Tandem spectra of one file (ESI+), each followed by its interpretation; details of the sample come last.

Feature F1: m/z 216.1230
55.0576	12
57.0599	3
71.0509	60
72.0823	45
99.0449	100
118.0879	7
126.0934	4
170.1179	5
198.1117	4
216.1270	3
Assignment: Tentative composition C10H18NO4+. Another ion of the same compound would help confirm this. Elutes at 5.4 min.

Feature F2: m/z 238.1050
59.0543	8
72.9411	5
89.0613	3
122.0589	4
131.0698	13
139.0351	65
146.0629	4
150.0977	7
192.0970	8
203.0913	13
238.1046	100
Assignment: Ion formula C10H17NNaO4+; adduct and structure open. This scan alone may not settle the call. Elutes at 5.4 min.

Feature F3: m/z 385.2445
70.0673	94
72.0828	32
86.0983	10
100.0769	8	C5H10NO+
116.0707	10	C5H10NO2+
121.0644	9	C8H9O+
143.1152	10
169.1315	37
171.1122	28	C8H15N2O2+
175.1036	8
175.1109	8	C12H15O+
183.1490	100	C10H19N2O+
185.1738	8
197.1261	29
211.1436	79	C11H19N2O2+
215.1453	11
265.1159	24
270.1896	9
272.1613	43	C12H22N3O4+
296.0226	8
310.2001	9	C17H28NO4+
385.2407	38	C18H33N4O5+ precursor
Assignment: C18H33N4O5+; most likely C18H32N4O5 as [M+H]+. No structure assigned. Elutes at 5.4 min.

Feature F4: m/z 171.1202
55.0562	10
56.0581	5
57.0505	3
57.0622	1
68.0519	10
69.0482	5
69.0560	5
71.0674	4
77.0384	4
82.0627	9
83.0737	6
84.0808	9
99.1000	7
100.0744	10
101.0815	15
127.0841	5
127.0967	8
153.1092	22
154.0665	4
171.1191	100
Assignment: Tentative composition C9H16NO2+. What was isolated is the M+1 isotope of that ion. Elutes at 5.4 min.

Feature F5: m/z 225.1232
66.0357	26
69.0711	20	C5H9+
80.0512	43
84.0832	14
86.0972	36	C5H12N+
94.0285	21	C5H4NO+
106.0681	16
111.0593	12
122.0244	94	C6H4NO2+
134.0974	51	C9H12N+
136.1111	100	C9H14N+
152.0346	17	C7H6NO3+
162.0926	18	C10H12NO+
164.9570	15
177.9743	12
181.1338	28	C10H17N2O+
193.0006	71
205.0753	17
206.0871	20
207.0790	16
207.0908	20
209.0332	68
Assignment: C11H17N2O3+; most likely C11H16N2O3 as [M+H]+. No structure assigned. Elutes at 5.4 min.

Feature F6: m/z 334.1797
56.0557	7
84.0469	9
86.0976	53	C5H12N+
91.0571	16	C4H11S+
105.0703	13	C8H9+
120.0831	7	C5H14NS+
130.0696	7	C6H12NS+
132.0820	41	C9H10N+
150.0614	34
157.1361	15
158.0857	17
167.0714	8	C9H11O3+
178.0859	100	C10H12NO2+
185.1299	11	C9H17N2O2+
186.0905	32	C12H12NO+
197.1260	10
216.1166	6	C9H18N3OS+
221.0902	12
225.1170	7	C9H21O4S+
271.1055	9
289.1144	37
317.1121	32
Assignment: C14H28N3O4S+; most likely C14H27N3O4S as [M+H]+. No structure assigned. This scan alone may not settle the call. Elutes at 5.4 min.
Chance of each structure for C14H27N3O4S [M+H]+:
15% Ala-Leu-Met, CSCCC(NC(=O)C(CC(C)C)NC(=O)C(C)N)C(=O)O
9% Ala-Ile-Met, CCC(C)C(NC(=O)C(C)N)C(=O)NC(CCSC)C(=O)O
76% something else

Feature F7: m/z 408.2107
72.0853	5
77.0412	4
84.0475	8
86.0977	65	C5H12N+
87.0998	9
99.0483	5
103.0574	9
120.0802	100	C8H10N+
120.1415	4
148.0587	7
233.1612	78
239.1037	5	C11H15N2O4+
240.1322	11
241.1331	6	C15H17N2O+
261.1257	4
261.1563	34
264.1362	9
264.1517	11	C19H20O+•
324.2025	11	C17H28N2O4+•
350.1373	5	C16H20N3O6+
390.1716	5
408.2081	14
Assignment: C20H30N3O6+; most likely C20H29N3O6 as [M+H]+. No structure assigned. Class: Polypeptides. Elutes at 5.4 min.
Chance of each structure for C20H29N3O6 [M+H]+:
28% Leu-Phe-Glu, CC(C)CC(N)C(=O)NC(Cc1ccccc1)C(=O)NC(CCC(=O)O)C(=O)O
17% Ile-Phe-Glu, CCC(C)C(N)C(=O)NC(Cc1ccccc1)C(=O)NC(CCC(=O)O)C(=O)O
55% something else

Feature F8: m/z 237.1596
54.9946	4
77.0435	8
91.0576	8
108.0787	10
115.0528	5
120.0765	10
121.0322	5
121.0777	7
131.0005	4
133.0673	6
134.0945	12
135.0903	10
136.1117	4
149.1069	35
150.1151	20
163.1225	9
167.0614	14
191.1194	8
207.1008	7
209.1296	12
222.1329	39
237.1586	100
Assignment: C13H21N2O2+; most likely C13H20N2O2 as [M+H]+. No structure assigned. Elutes at 5.4 min.

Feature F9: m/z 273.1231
115.0557	7
140.0497	7	C10H6N+
167.0645	13
168.0804	3
193.0766	4
195.0924	100	C13H11N2+
206.0840	5
207.0935	4
255.1134	19	C15H15N2O2+
273.1237	6	C15H17N2O3+ precursor
Assignment: [M+H]+ of C15H16N2O3; a weak lead is 4-(9H-Pyrido[3,4-b]indol-1-yl)-1,2,4-butanetriol, OCC(O)CC(O)c1nccc2c1[nH]c1ccccc12 or something close to it. Class: Harmala alkaloids. Elutes at 5.4 min.
Chance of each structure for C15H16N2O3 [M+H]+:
38% 4-(9H-Pyrido[3,4-b]indol-1-yl)-1,2,4-butanetriol, OCC(O)CC(O)c1nccc2c1[nH]c1ccccc12
4% OCC(O)C(O)Cc1nccc2c1[nH]c1ccccc12 (in silico)
58% something else

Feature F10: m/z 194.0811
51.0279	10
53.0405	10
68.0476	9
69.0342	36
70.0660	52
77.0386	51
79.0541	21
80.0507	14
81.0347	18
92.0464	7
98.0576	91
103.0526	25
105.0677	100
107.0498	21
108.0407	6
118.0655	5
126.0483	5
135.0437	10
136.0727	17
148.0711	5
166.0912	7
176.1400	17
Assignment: C10H12NO3+; most likely C10H11NO3 as [M+H]+. No structure assigned. Some main peaks are unassigned, so the spectrum may be mixed. Elutes at 5.5 min.

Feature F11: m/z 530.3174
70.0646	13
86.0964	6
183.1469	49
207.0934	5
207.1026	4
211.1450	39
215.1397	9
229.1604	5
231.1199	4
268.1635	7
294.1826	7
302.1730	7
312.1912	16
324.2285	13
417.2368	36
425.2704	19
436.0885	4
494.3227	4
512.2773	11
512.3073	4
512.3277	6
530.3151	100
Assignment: Fragments with one fitting formula: 86.0964 C5H12N+, 70.0646 C4H8N+. Commonly read as 70.0646 (proline immonium), though other structures fit. No confident formula. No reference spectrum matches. Elutes at 5.5 min.

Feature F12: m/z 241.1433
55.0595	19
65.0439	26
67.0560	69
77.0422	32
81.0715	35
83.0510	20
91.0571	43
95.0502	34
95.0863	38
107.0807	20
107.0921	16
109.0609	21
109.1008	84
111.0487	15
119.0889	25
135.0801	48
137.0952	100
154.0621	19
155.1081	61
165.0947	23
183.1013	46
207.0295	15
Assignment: Tentative composition C13H21O4+. This scan alone may not settle the call. Elutes at 5.5 min.

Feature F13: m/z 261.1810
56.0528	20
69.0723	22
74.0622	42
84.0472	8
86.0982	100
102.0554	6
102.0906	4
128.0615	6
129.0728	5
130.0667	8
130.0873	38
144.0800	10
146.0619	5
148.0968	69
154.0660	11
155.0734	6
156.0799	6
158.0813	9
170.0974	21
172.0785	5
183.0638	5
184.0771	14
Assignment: Tentative composition C12H25N2O4+. This scan alone may not settle the call. Some main peaks are unassigned, so the spectrum may be mixed. Elutes at 5.5 min.

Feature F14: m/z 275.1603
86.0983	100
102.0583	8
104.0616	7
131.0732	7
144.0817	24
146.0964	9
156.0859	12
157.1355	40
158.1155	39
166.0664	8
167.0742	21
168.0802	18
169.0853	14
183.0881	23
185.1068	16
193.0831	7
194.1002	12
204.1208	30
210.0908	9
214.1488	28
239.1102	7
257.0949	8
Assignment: Fragments with one fitting formula: 144.0817 C10H10N+. No confident formula. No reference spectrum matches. Elutes at 5.6 min.

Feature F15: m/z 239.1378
53.0430	12
68.0483	19	C4H6N+
69.0729	9
77.0414	15
78.0438	16
80.0494	83	C5H6N+
92.0558	17
93.0367	14
98.0967	46	C6H12N+
103.0538	28	C8H7+
104.0585	53
107.0471	15
108.0444	32	C6H6NO+
120.0820	79	C8H10N+
121.0847	100
134.0971	40	C9H12N+
136.1117	80	C9H14N+
147.0437	19	C9H7O2+
148.1131	61	C10H14N+
193.1342	39	C11H17N2O+
211.1410	10
221.0404	21
Assignment: Tentative composition C12H19N2O3+. Elutes at 5.6 min.

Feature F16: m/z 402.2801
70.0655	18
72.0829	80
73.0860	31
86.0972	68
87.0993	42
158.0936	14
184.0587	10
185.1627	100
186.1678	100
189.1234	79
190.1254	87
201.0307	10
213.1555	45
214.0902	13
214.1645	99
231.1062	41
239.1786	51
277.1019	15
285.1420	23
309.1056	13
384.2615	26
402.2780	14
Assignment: Tentative composition C19H37N4O5+. What was isolated is the M+1 isotope of that ion. Elutes at 5.6 min.

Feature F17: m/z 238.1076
77.0407	16
91.0552	8	C7H7+
93.0702	6	C7H9+
103.0548	43	C8H7+
120.0816	100	C8H10N+
Assignment: Likely N-lactoyl-phenylalanine, CC(O)C(=O)NC(Cc1ccccc1)C(=O)O or a close isomer (C12H15NO4, [M+H]+). Class: Carboxylic acids and derivatives. Elutes at 5.6 min.
Chance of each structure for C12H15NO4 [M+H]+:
45% N-lactoyl-phenylalanine, CC(O)C(=O)NC(Cc1ccccc1)C(=O)O
55% something else

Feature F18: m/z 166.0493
51.0275	18
52.0205	13
53.0395	14	C4H5+
67.0503	5
75.0238	5
76.0221	4
77.0382	27	C6H5+
78.0334	93	C5H4N+
80.0499	66	C5H6N+
91.0540	5	C7H7+
94.0275	5
102.0322	25
103.0505	30
104.0478	10
105.0723	4
106.0282	4	C6H4NO+
120.0750	12
120.0827	9
122.0244	17	C6H4NO2+
124.0386	82	C6H6NO2+
148.0378	100
166.0511	72	C8H8NO3+ precursor
Assignment: C8H8NO3+; most likely C8H7NO3 as [M+H]+. No structure assigned. Class: Pyridines and derivatives. Elutes at 5.6 min.
Chance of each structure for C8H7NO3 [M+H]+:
10% 2-acetylpyridine-3-carboxylic acid, CC(=O)c1ncccc1C(=O)O
4% 6-acetylpyridine-3-carboxylic acid, CC(=O)c1ccc(C(=O)O)cn1
86% something else

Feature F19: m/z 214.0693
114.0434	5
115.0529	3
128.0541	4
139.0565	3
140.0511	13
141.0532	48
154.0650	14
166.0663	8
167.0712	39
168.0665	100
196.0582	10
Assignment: Tentative composition C12H9N2O2+. What was isolated is the M+1 isotope of that ion. Elutes at 5.6 min.

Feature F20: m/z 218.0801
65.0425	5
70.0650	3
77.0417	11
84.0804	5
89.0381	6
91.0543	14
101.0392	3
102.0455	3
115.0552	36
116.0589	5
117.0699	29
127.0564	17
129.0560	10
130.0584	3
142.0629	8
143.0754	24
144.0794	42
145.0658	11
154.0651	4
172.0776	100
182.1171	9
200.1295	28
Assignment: Losses from the precursor: C2H2O3 to 144.0794. Fragments with one fitting formula: 117.0699 C9H9+, 115.0552 C9H7+, 91.0543 C7H7+, 89.0381 C7H5+, 84.0804 C5H10N+. No confident formula. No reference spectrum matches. Elutes at 5.6 min.

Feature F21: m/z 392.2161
69.0710	3
70.0669	84
86.0985	22
91.0551	3
116.0701	7	C5H10NO2+
120.0832	4
121.0278	4	C7H5O2+
136.0750	20	C8H10NO+
149.0227	36	C8H5O3+
150.0265	10
158.0919	11	C6H12N3O2+
172.1039	3
183.1483	100	C10H19N2O+
185.9614	3
190.0987	3
211.1433	38	C11H19N2O2+
245.1125	13	C10H17N2O5+
249.1588	12	C14H21N2O2+
295.1567	5
295.1683	11	C18H21N3O+•
346.0918	3
Assignment: [M+H]+ of C20H29N3O5; a weak lead is Pro-Leu-Tyr, CC(C)CC(NC(=O)C1CCCN1)C(=O)NC(Cc1ccc(O)cc1)C(=O)O or something close to it. Elutes at 5.6 min.
Chance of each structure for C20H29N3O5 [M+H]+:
25% Pro-Ile-Tyr, CCC(C)C(NC(=O)C1CCCN1)C(=O)NC(Cc1ccc(O)cc1)C(=O)O
6% Pro-Leu-Tyr, CC(C)CC(NC(=O)C1CCCN1)C(=O)NC(Cc1ccc(O)cc1)C(=O)O
69% something else

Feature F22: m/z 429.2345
70.0673	19
72.0824	10
84.0492	13
86.0983	42
102.0576	25
116.0718	28	C5H10NO2+
127.0853	8
142.1146	7
152.1095	11
155.0829	15
173.0932	69	C7H13N2O3+
184.0773	6
197.0907	8	C9H13N2O3+
200.1050	11
201.0879	100	C8H13N2O4+
214.1254	14
215.1396	75	C10H19N2O3+
216.1242	6	C10H18NO4+
229.1548	31	C11H21N2O3+
297.1603	6	C18H21N2O2+
314.1747	55
411.2658	6
Assignment: Tentative composition C19H33N4O7+. Elutes at 5.6 min.

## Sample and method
Source given for the study: vinegar
MS platform: Agilent 5977B,  TripleTOF5600
Material: commercial vinegar
Study: Comprehensive Metabolomic Comparison of Five Cereal Vinegars Using Non-Targeted and Chemical Isotope Labeling LC-MS Analysis
Keywords: GC-MS, LC-MS
